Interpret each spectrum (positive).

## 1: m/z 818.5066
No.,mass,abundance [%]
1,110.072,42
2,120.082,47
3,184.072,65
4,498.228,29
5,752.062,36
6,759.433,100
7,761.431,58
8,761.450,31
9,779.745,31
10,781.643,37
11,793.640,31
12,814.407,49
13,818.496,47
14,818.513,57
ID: Precursor loses C3H9N to 759.433. Formula: undetermined. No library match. The spectrum may be mixed. Eluted at 15.9 min. Collision energy 15.

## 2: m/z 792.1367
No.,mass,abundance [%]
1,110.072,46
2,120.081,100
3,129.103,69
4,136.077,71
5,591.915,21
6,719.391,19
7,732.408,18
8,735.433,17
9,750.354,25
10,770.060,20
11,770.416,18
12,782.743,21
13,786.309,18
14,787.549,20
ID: Formula: undetermined. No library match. The spectrum may be mixed. Eluted at 15.9 min. Collision energy 15.

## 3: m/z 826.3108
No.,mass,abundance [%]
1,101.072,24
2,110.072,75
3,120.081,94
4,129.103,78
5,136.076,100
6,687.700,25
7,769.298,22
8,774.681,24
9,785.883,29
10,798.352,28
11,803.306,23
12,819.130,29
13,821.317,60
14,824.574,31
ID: Formula: undetermined. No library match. The spectrum may be mixed. Eluted at 15.9 min. Collision energy 15.

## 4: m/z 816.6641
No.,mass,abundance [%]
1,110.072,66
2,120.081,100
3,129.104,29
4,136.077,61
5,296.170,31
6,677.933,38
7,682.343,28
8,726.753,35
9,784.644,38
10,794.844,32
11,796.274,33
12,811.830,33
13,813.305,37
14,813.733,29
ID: Precursor loses CH4O to 784.644. Formula: undetermined. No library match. The spectrum may be mixed. Eluted at 16.0 min. Collision energy 15.

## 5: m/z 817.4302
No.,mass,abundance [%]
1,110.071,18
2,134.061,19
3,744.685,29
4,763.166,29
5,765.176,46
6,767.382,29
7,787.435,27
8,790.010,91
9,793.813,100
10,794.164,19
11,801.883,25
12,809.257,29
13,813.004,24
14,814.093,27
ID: Formula: undetermined. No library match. The spectrum may be mixed. Eluted at 16.1 min. Collision energy 15.

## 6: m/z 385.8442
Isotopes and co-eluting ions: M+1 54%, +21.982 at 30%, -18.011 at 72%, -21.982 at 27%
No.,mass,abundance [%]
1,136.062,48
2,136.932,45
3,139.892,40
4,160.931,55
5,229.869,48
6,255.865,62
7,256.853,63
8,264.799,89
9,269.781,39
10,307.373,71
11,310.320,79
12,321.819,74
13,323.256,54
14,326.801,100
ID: Formula: undetermined. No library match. Eluted at 19.4 min. Collision energy 15.

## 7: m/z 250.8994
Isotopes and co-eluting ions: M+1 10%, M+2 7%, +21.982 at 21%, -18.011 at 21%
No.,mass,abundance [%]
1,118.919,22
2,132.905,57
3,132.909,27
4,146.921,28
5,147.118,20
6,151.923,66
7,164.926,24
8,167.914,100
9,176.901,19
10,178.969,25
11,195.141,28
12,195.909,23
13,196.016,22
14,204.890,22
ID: Precursor loses C2H2O3 to 176.901. Formula: undetermined. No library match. Eluted at 23.0 min. Collision energy 15.

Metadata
Acquired on: Waters SYNAPT G2-S
